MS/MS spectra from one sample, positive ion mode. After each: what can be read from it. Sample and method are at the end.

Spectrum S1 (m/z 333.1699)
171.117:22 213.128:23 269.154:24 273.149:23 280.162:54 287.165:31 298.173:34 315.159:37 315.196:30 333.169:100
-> Composition C19H25O5+; not identified further. RT 435 s.
Annotated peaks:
333.169: C19H25O5+ precursor
315.159: C19H23O4+ (loss of H2O)
287.165: C18H23O3+ (loss of CH2O2)
273.149: C17H21O3+ (loss of C2H4O2)
269.154: C18H21O2+ (loss of CH2O2 + H2O)
213.128: C15H17O+
171.117: C13H15+

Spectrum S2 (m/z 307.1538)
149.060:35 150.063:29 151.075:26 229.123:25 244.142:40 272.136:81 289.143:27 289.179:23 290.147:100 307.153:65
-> Composition C17H23O5+; not identified further. RT 456 s.
Annotated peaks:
307.153: C17H23O5+ precursor
289.143: C17H21O4+ (loss of H2O)
229.123: C15H17O2+ (loss of C2H6O3)
151.075: C9H11O2+
149.060: C9H9O2+

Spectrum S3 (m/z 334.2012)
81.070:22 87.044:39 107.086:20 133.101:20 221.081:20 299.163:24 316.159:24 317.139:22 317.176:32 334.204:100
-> C19H28NO4+; most likely C19H24O4 as [M+NH4]+. No structure assigned. RT 441 s.
Annotated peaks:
334.204: C19H28NO4+ precursor
317.176: C19H25O4+ (loss of NH3)
299.163: C19H23O3+ (loss of H2O + NH3)
221.081: C12H13O4+
133.101: C10H13+
107.086: C8H11+
87.044: C4H7O2+
81.070: C6H9+

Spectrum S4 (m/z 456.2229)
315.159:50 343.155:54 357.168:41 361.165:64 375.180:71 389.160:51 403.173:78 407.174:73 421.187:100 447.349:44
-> Ion formula probably C22H34NO9+. RT 408 s.
Annotated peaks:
421.187: C22H29O8+ (loss of H2O + NH3)
389.160: C21H25O7+ (loss of CH9NO2)
375.180: C21H27O6+ (loss of CH7NO3)
361.165: C20H25O6+ (loss of C2H9NO3)
343.155: C20H23O5+
315.159: C19H23O4+

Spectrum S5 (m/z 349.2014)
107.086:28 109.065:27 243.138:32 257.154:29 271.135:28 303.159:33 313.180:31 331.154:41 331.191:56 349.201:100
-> C20H29O5+; most likely C20H28O5 as [M+H]+. No structure assigned. RT 455 s.
Annotated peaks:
349.201: C20H29O5+ precursor
331.191: C20H27O4+ (loss of H2O)
313.180: C20H25O3+ (loss of 2 H2O)
303.159: C18H23O4+ (loss of C2H6O)
257.154: C17H21O2+ (loss of C3H8O3)
243.138: C16H19O2+
109.065: C7H9O+
107.086: C8H11+

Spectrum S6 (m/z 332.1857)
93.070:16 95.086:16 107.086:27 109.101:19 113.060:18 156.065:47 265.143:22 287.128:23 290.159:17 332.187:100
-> Composition C19H26NO4+; not identified further. This scan alone may not settle the call. RT 449 s.
Annotated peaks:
332.187: C19H26NO4+ precursor
287.128: C17H19O4+ (loss of C2H7N)
265.143: C15H21O4+ (loss of C4H5N)
156.065: C7H10NO3+
113.060: C6H9O2+
109.101: C8H13+
107.086: C8H11+
95.086: C7H11+
93.070: C7H9+

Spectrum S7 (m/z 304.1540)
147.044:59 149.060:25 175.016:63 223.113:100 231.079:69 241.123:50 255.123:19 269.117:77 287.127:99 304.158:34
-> C17H22NO4+; most likely C17H18O4 as [M+NH4]+. No structure assigned. RT 460 s.
Annotated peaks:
304.158: C17H22NO4+ precursor
269.117: C17H17O3+ (loss of H2O + NH3)
241.123: C16H17O2+ (loss of CH5NO2)
223.113: C16H15O+ (loss of CH7NO3)
149.060: C9H9O2+
147.044: C9H7O2+

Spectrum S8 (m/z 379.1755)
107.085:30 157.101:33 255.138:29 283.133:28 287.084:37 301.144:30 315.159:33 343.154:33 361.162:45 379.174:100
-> C20H27O7+; most likely C20H26O7 as [M+H]+. No structure assigned. RT 427 s.
Ranked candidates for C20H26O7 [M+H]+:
Chaparrinone, CC1=CC(=O)C(O)C2(C)C1CC1OC(=O)CC3C(C)C(O)C4(O)OCC13C42: 0.15
COC1=C(CO)C2CC(=O)OC3CC4CCC(O)C(=O)C4(C)C(C1=O)C32C: 0.09
CC1CC2OC(=O)C3(C)C(=O)CCC(C)(C23)C12CC(=O)C1(COC(O)C1)O2: 0.03
something else: 0.73
Annotated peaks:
379.174: C20H27O7+ precursor
343.154: C20H23O5+ (loss of 2 H2O)
315.159: C19H23O4+ (loss of CH2O2 + H2O)
301.144: C18H21O4+ (loss of C2H6O3)
283.133: C18H19O3+ (loss of C2H8O4)
255.138: C17H19O2+
157.101: C12H13+
107.085: C8H11+

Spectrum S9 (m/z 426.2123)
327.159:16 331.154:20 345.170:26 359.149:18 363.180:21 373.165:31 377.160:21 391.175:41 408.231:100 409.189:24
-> C21H32NO8+; most likely C21H28O8 as [M+NH4]+. No structure assigned. RT 400 s.
Annotated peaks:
391.175: C21H27O7+ (loss of H2O + NH3)
377.160: C20H25O7+ (loss of CH7NO)
373.165: C21H25O6+ (loss of 2 H2O + NH3)
363.180: C20H27O6+ (loss of CH5NO2)
359.149: C20H23O6+ (loss of CH9NO2)
345.170: C20H25O5+ (loss of CH7NO3)
331.154: C19H23O5+ (loss of C2H9NO3)
327.159: C20H23O4+ (loss of CH9NO4)

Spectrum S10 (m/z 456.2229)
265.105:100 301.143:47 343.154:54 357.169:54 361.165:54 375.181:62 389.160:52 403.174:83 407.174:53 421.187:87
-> Composition C22H34NO9+; not identified further. RT 401 s.
Annotated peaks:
421.187: C22H29O8+ (loss of H2O + NH3)
403.174: C22H27O7+ (loss of 2 H2O + NH3)
389.160: C21H25O7+ (loss of CH9NO2)
375.181: C21H27O6+ (loss of CH7NO3)
361.165: C20H25O6+ (loss of C2H9NO3)
357.169: C21H25O5+ (loss of CH9NO4)
343.154: C20H23O5+

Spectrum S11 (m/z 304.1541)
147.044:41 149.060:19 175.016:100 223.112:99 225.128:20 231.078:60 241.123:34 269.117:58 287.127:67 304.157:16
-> C17H22NO4+; most likely C17H18O4 as [M+NH4]+. No structure assigned. RT 454 s.
Annotated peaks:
304.157: C17H22NO4+ precursor
287.127: C17H19O4+ (loss of NH3)
269.117: C17H17O3+ (loss of H2O + NH3)
241.123: C16H17O2+ (loss of CH5NO2)
225.128: C16H17O+ (loss of CH5NO3)
223.112: C16H15O+ (loss of CH7NO3)
149.060: C9H9O2+
147.044: C9H7O2+

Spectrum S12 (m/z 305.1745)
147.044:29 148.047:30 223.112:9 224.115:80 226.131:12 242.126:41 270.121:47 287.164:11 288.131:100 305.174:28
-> Composition C18H25O4+; not identified further. This scan alone may not settle the call. Some main peaks are unassigned, so the spectrum may be mixed. RT 447 s.

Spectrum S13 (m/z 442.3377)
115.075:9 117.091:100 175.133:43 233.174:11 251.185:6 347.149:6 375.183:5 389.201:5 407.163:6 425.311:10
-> Likely PPG (7), CC(O)COC(C)COC(C)COC(C)COC(C)COC(C)COC(C)CO (C21H44O8, [M+NH4]+). Class: Organooxygen compounds. RT 419 s.
Ranked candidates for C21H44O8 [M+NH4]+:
PPG (7), CC(O)COC(C)COC(C)COC(C)COC(C)COC(C)COC(C)CO: 0.72
CC(O)COCC(C)OCC(C)OCC(C)OCC(C)OCC(C)OCC(C)O: 0.04
something else: 0.24
Annotated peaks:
425.311: C21H45O8+ (loss of NH3)
251.185: C12H27O5+
233.174: C12H25O4+
175.133: C9H19O3+
117.091: C6H13O2+
115.075: C6H11O2+

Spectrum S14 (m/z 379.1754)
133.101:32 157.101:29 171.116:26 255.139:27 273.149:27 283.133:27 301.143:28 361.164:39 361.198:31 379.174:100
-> C20H27O7+; most likely C20H26O7 as [M+H]+. No structure assigned. RT 450 s.
Annotated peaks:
379.174: C20H27O7+ precursor
361.164: C20H25O6+ (loss of H2O)
301.143: C18H21O4+ (loss of C2H6O3)
283.133: C18H19O3+ (loss of C2H8O4)
273.149: C17H21O3+
171.116: C13H15+
157.101: C12H13+
133.101: C10H13+

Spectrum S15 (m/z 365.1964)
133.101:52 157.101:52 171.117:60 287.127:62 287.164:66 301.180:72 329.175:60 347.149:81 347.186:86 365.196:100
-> C20H29O6+; most likely C20H28O6 as [M+H]+. No structure assigned. RT 437 s.
Annotated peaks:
365.196: C20H29O6+ precursor
347.186: C20H27O5+ (loss of H2O)
329.175: C20H25O4+ (loss of 2 H2O)
301.180: C19H25O3+ (loss of CH2O2 + H2O)
287.164: C18H23O3+ (loss of C2H6O3)
287.127: C17H19O4+ (loss of C3H10O2)
171.117: C13H15+
157.101: C12H13+
133.101: C10H13+

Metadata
Study organism: Coral reef
Sample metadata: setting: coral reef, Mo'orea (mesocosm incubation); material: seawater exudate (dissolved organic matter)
Title: IIN - Coral Reef Metabolites Moorea
Tags: GNPS, iin, coral reef, Moorea
Accession: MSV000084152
